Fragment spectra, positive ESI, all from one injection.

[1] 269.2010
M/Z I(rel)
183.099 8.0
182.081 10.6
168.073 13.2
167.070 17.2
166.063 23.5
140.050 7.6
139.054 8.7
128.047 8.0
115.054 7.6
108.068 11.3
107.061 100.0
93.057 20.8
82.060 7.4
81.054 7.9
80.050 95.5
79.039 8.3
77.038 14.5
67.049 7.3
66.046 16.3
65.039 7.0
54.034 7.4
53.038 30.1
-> [M+H]+ of C18H24N2, probably 6PPD, CC(C)CC(C)Nc1ccc(Nc2ccccc2)cc1. Class: Organonitrogen compounds. Confidence 0.87. Elutes at 1.8 min.
Peak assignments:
  53.038: C4H5+
  54.034: C3H4N+
  65.039: C5H5+
  77.038: C6H5+ phenyl
  80.050: C5H6N+
  107.061: C6H7N2+
  115.054: C9H7+
  139.054: C11H7+
  140.050: C10H6N+
Possible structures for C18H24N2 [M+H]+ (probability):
  6PPD, CC(C)CC(C)Nc1ccc(Nc2ccccc2)cc1 0.87
  4-N-hexan-2-yl-1-N-phenylbenzene-1,4-diamine, CCCCC(C)Nc1ccc(Nc2ccccc2)cc1 0.04
  something else 0.09

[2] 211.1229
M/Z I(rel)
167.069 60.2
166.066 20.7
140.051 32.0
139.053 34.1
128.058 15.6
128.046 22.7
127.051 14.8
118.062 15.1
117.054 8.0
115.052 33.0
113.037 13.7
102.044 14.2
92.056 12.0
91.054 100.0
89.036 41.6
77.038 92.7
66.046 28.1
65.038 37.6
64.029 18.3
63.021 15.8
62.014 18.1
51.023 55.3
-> Likely formula C14H14N2 ([M+H]+, ion C14H15N2+). Confidence 0.88. Elutes at 1.8 min.
Peak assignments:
  51.023: C4H3+
  63.021: C5H3+
  65.038: C5H5+
  77.038: C6H5+
  91.054: C7H7+
  113.037: C9H5+
  139.053: C11H7+
  166.066: C12H8N+
Possible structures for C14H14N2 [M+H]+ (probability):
  N,N-diphenylaziridin-1-amine, c1ccc(N(c2ccccc2)N2CC2)cc1 0.07
  2-ethenyl-1,1-diphenylhydrazine, C=CNN(c1ccccc1)c1ccccc1 0.05
  something else 0.88

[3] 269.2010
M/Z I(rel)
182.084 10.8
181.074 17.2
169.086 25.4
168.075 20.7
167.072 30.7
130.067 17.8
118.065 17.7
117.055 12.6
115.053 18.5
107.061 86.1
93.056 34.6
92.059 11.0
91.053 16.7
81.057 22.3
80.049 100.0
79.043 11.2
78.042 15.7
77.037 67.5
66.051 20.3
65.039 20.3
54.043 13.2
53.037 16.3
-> [M+H]+ of C18H24N2, probably 6PPD, CC(C)CC(C)Nc1ccc(Nc2ccccc2)cc1. Class: Organonitrogen compounds. Confidence 0.84. Elutes at 1.8 min.
Peak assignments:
  65.039: C5H5+
  77.037: C6H5+ phenyl
  80.049: C5H6N+
  91.053: C7H7+
  107.061: C6H7N2+
  115.053: C9H7+
  118.065: C8H8N+
Possible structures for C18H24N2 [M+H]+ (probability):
  6PPD, CC(C)CC(C)Nc1ccc(Nc2ccccc2)cc1 0.84
  4-N-hexan-2-yl-1-N-phenylbenzene-1,4-diamine, CCCCC(C)Nc1ccc(Nc2ccccc2)cc1 0.04
  something else 0.12

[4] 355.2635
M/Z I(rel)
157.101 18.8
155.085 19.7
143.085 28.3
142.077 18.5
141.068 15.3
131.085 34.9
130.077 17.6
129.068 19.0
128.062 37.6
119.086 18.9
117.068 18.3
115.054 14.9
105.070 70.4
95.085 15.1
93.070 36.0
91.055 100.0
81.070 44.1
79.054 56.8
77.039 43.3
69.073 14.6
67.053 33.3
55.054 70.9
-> Candidate ion formulas, none certain: C24H35O2+ (score 0.57, explains 100%). Under C24H35O2+: peaks explained: 157.101 C12H13+, 155.085 C12H11+, 143.085 C11H11+, 141.068 C11H9+, 131.085 C10H11+, 129.068 C10H9+, 119.086 C9H11+, 117.068 C9H9+, 115.054 C9H7+, 105.070 C8H9+, 95.085 C7H11+, 93.070 C7H9+, 91.055 C7H7+, 81.070 C6H9+, 79.054 C6H7+, 77.039 C6H5+, 67.053 C5H7+, 55.054 C4H7+. Elutes at 1.8 min.

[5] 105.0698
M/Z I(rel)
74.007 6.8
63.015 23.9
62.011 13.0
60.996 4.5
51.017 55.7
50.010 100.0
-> Composition C8H9+; not identified further. Some main peaks are unassigned, so the spectrum may be mixed. Elutes at 1.9 min.

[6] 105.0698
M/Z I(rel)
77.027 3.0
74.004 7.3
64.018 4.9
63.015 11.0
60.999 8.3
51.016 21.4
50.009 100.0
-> Composition C8H9+; not identified further. Some main peaks are unassigned, so the spectrum may be mixed. Elutes at 1.9 min.

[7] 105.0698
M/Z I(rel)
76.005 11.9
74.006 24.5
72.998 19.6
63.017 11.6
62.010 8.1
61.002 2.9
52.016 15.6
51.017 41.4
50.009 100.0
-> Composition C8H9+; not identified further. Some main peaks are unassigned, so the spectrum may be mixed. Elutes at 1.9 min.

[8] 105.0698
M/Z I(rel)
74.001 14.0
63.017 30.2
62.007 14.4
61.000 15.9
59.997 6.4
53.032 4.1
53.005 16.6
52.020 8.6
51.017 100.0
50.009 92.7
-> Composition C8H9+; not identified further. Some main peaks are unassigned, so the spectrum may be mixed. Elutes at 1.9 min.

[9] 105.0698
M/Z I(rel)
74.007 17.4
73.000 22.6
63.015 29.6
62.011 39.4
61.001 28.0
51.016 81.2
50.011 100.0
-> Composition C8H9+; not identified further. Some main peaks are unassigned, so the spectrum may be mixed. Elutes at 1.9 min.

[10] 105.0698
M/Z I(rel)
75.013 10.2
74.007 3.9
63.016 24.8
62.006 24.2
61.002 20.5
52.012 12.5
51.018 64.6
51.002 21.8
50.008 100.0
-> Composition C8H9+; not identified further. Some main peaks are unassigned, so the spectrum may be mixed. Elutes at 2.0 min.

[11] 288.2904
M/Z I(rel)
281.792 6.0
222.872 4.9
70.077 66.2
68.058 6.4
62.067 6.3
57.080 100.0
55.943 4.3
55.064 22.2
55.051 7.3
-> Ion formula probably C17H38NO2+. This scan alone may not settle the call. Some main peaks are unassigned, so the spectrum may be mixed. Elutes at 2.0 min.

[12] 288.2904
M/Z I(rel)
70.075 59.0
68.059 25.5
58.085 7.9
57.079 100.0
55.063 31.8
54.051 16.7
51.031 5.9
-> Ion formula probably C17H38NO2+. This scan alone may not settle the call. Some main peaks are unassigned, so the spectrum may be mixed. Elutes at 2.0 min.

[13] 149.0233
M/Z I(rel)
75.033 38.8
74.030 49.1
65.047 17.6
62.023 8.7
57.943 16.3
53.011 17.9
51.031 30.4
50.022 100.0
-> Ion formula probably C8H5O3+. Some main peaks are unassigned, so the spectrum may be mixed. Elutes at 2.0 min.

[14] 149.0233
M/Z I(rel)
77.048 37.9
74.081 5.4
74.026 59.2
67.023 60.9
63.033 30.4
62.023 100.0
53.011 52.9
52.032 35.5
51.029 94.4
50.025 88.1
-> Ion formula probably C8H5O3+. Some main peaks are unassigned, so the spectrum may be mixed. Elutes at 2.0 min.

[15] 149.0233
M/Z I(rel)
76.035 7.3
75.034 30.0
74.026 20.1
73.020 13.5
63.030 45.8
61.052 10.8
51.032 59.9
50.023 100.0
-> Ion formula probably C8H5O3+. Some main peaks are unassigned, so the spectrum may be mixed. Elutes at 2.0 min.

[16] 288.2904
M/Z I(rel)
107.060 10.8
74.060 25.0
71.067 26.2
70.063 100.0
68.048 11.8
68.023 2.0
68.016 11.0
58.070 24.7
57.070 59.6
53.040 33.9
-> Ion formula probably C17H38NO2+. Some main peaks are unassigned, so the spectrum may be mixed. Elutes at 2.0 min.

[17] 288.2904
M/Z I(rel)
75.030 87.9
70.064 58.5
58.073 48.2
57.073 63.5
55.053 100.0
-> Ion formula probably C17H38NO2+. Some main peaks are unassigned, so the spectrum may be mixed. Elutes at 2.1 min.

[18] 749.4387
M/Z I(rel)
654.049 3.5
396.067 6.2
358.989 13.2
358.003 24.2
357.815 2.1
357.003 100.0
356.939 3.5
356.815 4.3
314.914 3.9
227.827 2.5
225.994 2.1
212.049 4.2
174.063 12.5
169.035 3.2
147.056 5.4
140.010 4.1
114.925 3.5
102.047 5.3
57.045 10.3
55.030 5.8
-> By mass alone: 57.045 C2H5N2+, 55.030 C2H3N2+. Elutes at 2.2 min.

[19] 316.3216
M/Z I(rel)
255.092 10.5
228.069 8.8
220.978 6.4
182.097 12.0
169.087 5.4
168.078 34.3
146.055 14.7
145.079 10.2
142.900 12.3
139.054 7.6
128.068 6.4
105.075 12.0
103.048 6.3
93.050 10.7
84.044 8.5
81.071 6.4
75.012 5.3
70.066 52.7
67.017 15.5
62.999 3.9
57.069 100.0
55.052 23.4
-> Composition C19H42NO2+; not identified further. This scan alone may not settle the call. Elutes at 2.2 min.

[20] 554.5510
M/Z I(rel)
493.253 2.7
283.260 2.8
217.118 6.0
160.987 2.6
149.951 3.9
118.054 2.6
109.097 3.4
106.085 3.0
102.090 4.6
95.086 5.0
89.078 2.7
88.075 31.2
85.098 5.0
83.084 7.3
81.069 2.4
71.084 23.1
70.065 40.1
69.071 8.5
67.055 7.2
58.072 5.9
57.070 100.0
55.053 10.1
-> Ion formula probably C35H72NO3+. Confidence 0.88. Elutes at 2.2 min.
Peak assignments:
  55.053: C4H7+
  57.070: C4H9+
  67.055: C5H7+
  69.071: C5H9+
  71.084: C5H11+
  83.084: C6H11+
  95.086: C7H11+

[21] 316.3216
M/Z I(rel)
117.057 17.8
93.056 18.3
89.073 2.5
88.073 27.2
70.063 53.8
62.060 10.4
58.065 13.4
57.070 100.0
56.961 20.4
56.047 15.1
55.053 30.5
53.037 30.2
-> [M+H]+ of C19H41NO2; a weak lead is 2-[2-hydroxyethyl(pentadecyl)amino]ethanol, CCCCCCCCCCCCCCCN(CCO)CCO or something close to it. Class: Organonitrogen compounds. Confidence 0.51. Elutes at 2.2 min.
Peak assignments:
  55.053: C4H7+
  57.070: C4H9+
  58.065: C3H8N+
  62.060: C2H8NO+
  70.063: C4H8N+
Possible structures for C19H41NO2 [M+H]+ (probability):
  2-[2-hydroxyethyl(pentadecyl)amino]ethanol, CCCCCCCCCCCCCCCN(CCO)CCO 0.51
  something else 0.49

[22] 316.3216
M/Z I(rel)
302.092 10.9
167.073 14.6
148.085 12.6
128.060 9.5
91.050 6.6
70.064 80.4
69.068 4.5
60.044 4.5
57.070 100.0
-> Ion formula probably C19H42NO2+. Class: Fatty Acyls. Confidence 0.71. Elutes at 2.2 min.
Peak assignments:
  57.070: C4H9+

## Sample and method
Organism or sample type: Antarctic bacteria
Mass spectrometer: Agilent QTOF
Study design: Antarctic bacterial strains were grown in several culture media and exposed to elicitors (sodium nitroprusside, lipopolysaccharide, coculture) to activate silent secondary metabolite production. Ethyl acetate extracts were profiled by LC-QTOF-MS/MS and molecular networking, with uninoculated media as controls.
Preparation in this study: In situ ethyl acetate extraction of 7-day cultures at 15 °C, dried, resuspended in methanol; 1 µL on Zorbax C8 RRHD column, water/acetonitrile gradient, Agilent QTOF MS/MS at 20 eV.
Medium: CGA
Title: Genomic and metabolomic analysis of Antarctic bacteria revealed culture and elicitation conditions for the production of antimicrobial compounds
